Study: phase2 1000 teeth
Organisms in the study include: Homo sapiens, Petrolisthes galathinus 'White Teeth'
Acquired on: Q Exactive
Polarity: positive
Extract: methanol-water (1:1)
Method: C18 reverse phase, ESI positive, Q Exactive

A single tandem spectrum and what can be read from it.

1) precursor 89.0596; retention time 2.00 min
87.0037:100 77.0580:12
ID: Tentative composition C4H9O2+. A better scan would help confirm this.
